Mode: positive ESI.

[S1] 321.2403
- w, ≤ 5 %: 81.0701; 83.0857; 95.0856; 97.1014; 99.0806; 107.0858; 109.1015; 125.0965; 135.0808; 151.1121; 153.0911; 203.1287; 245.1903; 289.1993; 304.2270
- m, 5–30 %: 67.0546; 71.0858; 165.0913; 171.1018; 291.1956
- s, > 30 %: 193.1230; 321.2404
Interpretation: Ion formula probably C18H34NaO3+. tR 327 s.

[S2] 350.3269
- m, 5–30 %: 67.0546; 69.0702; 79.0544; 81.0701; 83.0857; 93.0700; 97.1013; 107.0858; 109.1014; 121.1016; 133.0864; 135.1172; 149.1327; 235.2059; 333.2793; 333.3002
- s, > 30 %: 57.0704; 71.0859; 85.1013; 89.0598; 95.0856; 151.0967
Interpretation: [M+NH4]+ of C19H40O4; a weak lead is 2-[2-(2-tridecoxyethoxy)ethoxy]ethanol, CCCCCCCCCCCCCOCCOCCOCCO or something close to it. Confidence 0.53. tR 329 s.
Possible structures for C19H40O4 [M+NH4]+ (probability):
- 53% 2-[2-(2-tridecoxyethoxy)ethoxy]ethanol, CCCCCCCCCCCCCOCCOCCOCCO
- 7% 2-[2-[2-(11-methyldodecoxy)ethoxy]ethoxy]ethanol, CC(C)CCCCCCCCCCOCCOCCOCCO
- 40% not listed
Peak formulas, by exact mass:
- 57.0704 C4H9+
- 67.0546 C5H7+
- 69.0702 C5H9+
- 71.0859 C5H11+
- 79.0544 C6H7+
- 81.0701 C6H9+
- 83.0857 C6H11+
- 85.1013 C6H13+
- 93.0700 C7H9+
- 95.0856 C7H11+
- 97.1013 C7H13+
- 107.0858 C8H11+
- 109.1014 C8H13+
- 121.1016 C9H13+
- 135.1172 C10H15+
- 149.1327 C11H17+
- 151.0967 C6H15O4+
- 333.3002 C19H41O4+

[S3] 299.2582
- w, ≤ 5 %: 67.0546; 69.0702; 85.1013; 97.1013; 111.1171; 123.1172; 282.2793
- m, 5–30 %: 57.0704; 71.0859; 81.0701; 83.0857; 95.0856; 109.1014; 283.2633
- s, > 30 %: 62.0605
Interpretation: Ion formula C18H35O3+; adduct and structure open. This scan alone may not settle the call. Some main peaks are unassigned, so the spectrum may be mixed. tR 331 s.

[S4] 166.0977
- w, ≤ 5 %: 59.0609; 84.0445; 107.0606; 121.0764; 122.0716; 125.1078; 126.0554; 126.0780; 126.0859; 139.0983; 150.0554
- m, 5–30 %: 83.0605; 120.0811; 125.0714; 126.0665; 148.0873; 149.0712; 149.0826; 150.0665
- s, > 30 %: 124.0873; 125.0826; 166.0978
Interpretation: Likely formula C8H11N3O ([M+H]+, ion C8H12N3O+). Confidence 0.86. tR 331 s.
Possible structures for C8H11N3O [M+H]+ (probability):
- 9% N-(2,5-dimethylpyrimidin-4-yl)acetamide, CC(=O)Nc1nc(C)ncc1C (in silico)
- 4% CC(=O)Nc1cnc(C)nc1C (in silico)
- 4% CC(=O)Nc1nc(C)cnc1C (in silico)
- 83% not listed
Peak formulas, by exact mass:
- 83.0605 C4H7N2+
- 84.0445 C4H6NO+
- 124.0873 C6H10N3+
- 125.0714 C6H9N2O+
- 126.0665 C5H8N3O+
- 148.0873 C8H10N3+
- 149.0712 C8H9N2O+
- 150.0665 C7H8N3O+
- 166.0978 C8H12N3O+ (precursor)

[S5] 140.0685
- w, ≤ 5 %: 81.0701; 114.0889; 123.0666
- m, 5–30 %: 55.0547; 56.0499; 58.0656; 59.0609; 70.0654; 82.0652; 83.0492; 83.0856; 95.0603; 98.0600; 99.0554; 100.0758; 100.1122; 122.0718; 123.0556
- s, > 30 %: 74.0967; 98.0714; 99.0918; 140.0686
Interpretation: By mass alone: 123.0666 C5H7N4+, 100.0758 C5H10NO+, 99.0554 C4H7N2O+, 98.0714 C4H8N3+, 98.0600 C5H8NO+, 95.0603 C5H7N2+, 70.0654 C4H8N+, 59.0609 C2H7N2+, 58.0656 C3H8N+, 56.0499 C3H6N+, 55.0547 C4H7+. tR 332 s.

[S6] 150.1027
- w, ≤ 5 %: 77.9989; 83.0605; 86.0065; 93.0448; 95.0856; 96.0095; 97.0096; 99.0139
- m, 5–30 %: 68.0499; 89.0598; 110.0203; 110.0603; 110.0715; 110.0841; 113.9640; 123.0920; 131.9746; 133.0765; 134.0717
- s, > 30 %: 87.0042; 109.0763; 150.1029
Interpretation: Ion formula probably C8H12N3+. The call may need more than this one scan. Confidence 0.83. tR 333 s.
Peak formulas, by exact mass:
- 68.0499 C4H6N+
- 83.0605 C4H7N2+
- 93.0448 C5H5N2+
- 95.0856 C7H11+
- 109.0763 C6H9N2+
- 110.0715 C5H8N3+
- 123.0920 C7H11N2+
- 133.0765 C8H9N2+
- 134.0717 C7H8N3+
- 150.1029 C8H12N3+ (precursor)

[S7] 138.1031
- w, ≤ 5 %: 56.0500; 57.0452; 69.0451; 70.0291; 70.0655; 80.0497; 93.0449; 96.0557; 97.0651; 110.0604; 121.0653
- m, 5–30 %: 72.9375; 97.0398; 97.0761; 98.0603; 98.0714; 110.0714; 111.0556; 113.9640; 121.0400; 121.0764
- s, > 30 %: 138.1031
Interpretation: Ion formula probably C7H12N3+. This scan alone may not settle the call. tR 333 s.

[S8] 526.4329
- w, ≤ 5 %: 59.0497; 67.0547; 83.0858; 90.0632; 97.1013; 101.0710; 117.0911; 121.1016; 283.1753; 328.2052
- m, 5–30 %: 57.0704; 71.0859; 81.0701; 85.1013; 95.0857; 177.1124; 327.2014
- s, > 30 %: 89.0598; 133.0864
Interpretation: [M+NH4]+ of C27H56O8; a weak lead is CCCCCCCCCCCCCOCCOCCOCCOCCOCCOCCOCCO or something close to it. Confidence 0.68. tR 334 s.
Possible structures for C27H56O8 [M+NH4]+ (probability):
- 68% CCCCCCCCCCCCCOCCOCCOCCOCCOCCOCCOCCO
- 4% CC(C)CCCCCCCCCCOCCOCCOCCOCCOCCOCCOCCO
- 28% not listed
Peak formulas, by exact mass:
- 57.0704 C4H9+
- 59.0497 C3H7O+
- 71.0859 C5H11+
- 81.0701 C6H9+
- 85.1013 C6H13+
- 95.0857 C7H11+
- 97.1013 C7H13+
- 327.2014 C14H31O8+

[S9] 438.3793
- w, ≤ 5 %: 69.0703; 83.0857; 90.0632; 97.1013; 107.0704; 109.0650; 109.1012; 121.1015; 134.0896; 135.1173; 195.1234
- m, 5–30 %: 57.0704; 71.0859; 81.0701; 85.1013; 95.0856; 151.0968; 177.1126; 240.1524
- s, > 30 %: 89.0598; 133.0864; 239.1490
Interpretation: Likely formula C23H48O6 ([M+NH4]+, ion C23H52NO6+). Confidence 0.88. tR 335 s.
Possible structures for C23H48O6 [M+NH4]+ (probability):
- 13% 2-[2-[2-[2-(2-tridecoxyethoxy)ethoxy]ethoxy]ethoxy]ethanol, CCCCCCCCCCCCCOCCOCCOCCOCCOCCO
- 8% CCCCCCCCCCCC(C)OCCOCCOCCOCCOCCO (in silico)
- 3% CCCCCCCC(CCCCC)OCCOCCOCCOCCOCCO
- 76% not listed
Peak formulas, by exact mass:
- 57.0704 C4H9+
- 69.0703 C5H9+
- 71.0859 C5H11+
- 81.0701 C6H9+
- 83.0857 C6H11+
- 85.1013 C6H13+
- 95.0856 C7H11+
- 109.1012 C8H13+
- 151.0968 C6H15O4+
- 239.1490 C10H23O6+

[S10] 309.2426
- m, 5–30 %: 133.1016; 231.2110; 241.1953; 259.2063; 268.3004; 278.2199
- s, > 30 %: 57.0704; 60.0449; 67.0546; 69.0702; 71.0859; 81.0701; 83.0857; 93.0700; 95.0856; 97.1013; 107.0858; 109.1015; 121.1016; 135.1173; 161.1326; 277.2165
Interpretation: A weak lead: FA 18:3;O methyl ester, C19H32O3, [M+H]+. Confidence 0.61. tR 336 s.
Peak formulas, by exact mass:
- 57.0704 C4H9+
- 67.0546 C5H7+
- 69.0702 C5H9+
- 71.0859 C5H11+
- 81.0701 C6H9+
- 83.0857 C6H11+
- 93.0700 C7H9+
- 95.0856 C7H11+
- 97.1013 C7H13+
- 107.0858 C8H11+
- 109.1015 C8H13+
- 121.1016 C9H13+
- 133.1016 C10H13+
- 135.1173 C10H15+
- 161.1326 C12H17+
- 231.2110 C17H27+
- 241.1953 C18H25+
- 259.2063 C18H27O+
- 277.2165 C18H29O2+

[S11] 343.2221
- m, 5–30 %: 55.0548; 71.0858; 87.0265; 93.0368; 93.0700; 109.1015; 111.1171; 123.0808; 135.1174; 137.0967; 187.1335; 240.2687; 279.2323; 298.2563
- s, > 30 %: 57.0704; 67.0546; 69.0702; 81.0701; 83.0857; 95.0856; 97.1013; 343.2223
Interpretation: By mass alone: 137.0967 C9H13O+, 135.1174 C10H15+, 123.0808 C8H11O+, 111.1171 C8H15+, 109.1015 C8H13+, 97.1013 C7H13+, 95.0856 C7H11+, 93.0700 C7H9+, 83.0857 C6H11+, 81.0701 C6H9+, 71.0858 C5H11+, 69.0702 C5H9+, 67.0546 C5H7+, 57.0704 C4H9+, 55.0548 C4H7+. Formula candidates: C17H31N2O5+ (79% of fragment height). tR 336 s.

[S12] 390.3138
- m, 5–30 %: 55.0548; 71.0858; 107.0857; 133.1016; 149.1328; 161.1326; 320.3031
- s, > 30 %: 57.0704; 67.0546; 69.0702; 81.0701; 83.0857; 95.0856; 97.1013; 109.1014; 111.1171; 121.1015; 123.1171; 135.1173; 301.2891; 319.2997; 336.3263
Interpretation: By mass alone: 161.1326 C12H17+, 149.1328 C11H17+, 135.1173 C10H15+, 133.1016 C10H13+, 123.1171 C9H15+, 121.1015 C9H13+, 111.1171 C8H15+, 109.1014 C8H13+, 107.0857 C8H11+, 97.1013 C7H13+, 95.0856 C7H11+, 83.0857 C6H11+, 81.0701 C6H9+, 71.0858 C5H11+, 69.0702 C5H9+, 67.0546 C5H7+, 57.0704 C4H9+, 55.0548 C4H7+. tR 337 s.

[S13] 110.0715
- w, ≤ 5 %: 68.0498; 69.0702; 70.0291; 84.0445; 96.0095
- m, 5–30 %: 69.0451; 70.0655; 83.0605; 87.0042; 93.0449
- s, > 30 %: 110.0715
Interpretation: Ion formula C5H8N3+; adduct and structure open. Confidence 1.00. tR 338 s.
Peak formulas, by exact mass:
- 68.0498 C4H6N+
- 69.0451 C3H5N2+
- 70.0655 C4H8N+
- 83.0605 C4H7N2+
- 93.0449 C5H5N2+
- 110.0715 C5H8N3+ (precursor)

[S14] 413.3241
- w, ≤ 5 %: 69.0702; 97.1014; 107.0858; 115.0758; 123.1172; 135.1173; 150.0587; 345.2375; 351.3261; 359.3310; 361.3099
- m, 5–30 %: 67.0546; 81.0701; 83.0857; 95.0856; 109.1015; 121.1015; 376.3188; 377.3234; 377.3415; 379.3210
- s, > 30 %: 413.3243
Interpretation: Ion formula C22H46NaO5+; adduct and structure open. Likely class: Organooxygen compounds. Another ion of the same compound would help confirm this. Confidence 0.96. tR 340 s.
Peak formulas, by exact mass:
- 67.0546 C5H7+
- 69.0702 C5H9+
- 81.0701 C6H9+
- 83.0857 C6H11+
- 95.0856 C7H11+
- 97.1014 C7H13+
- 107.0858 C8H11+
- 109.1015 C8H13+
- 115.0758 C6H11O2+
- 121.1015 C9H13+
- 123.1172 C9H15+
- 135.1173 C10H15+
- 413.3243 C22H46NaO5+ (precursor)

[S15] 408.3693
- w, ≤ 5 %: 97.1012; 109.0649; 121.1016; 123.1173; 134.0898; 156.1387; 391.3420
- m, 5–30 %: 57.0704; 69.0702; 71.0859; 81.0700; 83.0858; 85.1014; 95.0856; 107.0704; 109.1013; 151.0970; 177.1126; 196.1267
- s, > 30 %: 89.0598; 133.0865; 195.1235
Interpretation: [M+NH4]+ of C22H46O5; a weak lead is 2-[2-[2-(2-tetradecoxyethoxy)ethoxy]ethoxy]ethanol, CCCCCCCCCCCCCCOCCOCCOCCOCCO or something close to it. Confidence 0.67. tR 341 s.
Possible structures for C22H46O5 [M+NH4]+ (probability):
- 67% 2-[2-[2-(2-tetradecoxyethoxy)ethoxy]ethoxy]ethanol, CCCCCCCCCCCCCCOCCOCCOCCOCCO
- 33% not listed
Peak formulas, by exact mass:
- 57.0704 C4H9+
- 69.0702 C5H9+
- 71.0859 C5H11+
- 81.0700 C6H9+
- 83.0858 C6H11+
- 85.1014 C6H13+
- 95.0856 C7H11+
- 97.1012 C7H13+
- 107.0704 C4H11O3+
- 109.1013 C8H13+
- 123.1173 C9H15+
- 151.0970 C6H15O4+
- 156.1387 C9H18NO+
- 195.1235 C8H19O5+
- 391.3420 C22H47O5+

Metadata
Species: Mus musculus
Acquired on: Q Exactive
Run details: material: blood plasma; time: 10 weeks
Dataset: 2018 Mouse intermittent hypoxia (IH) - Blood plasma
Tags: intermittent hypoxia, Blood plasma
Accession: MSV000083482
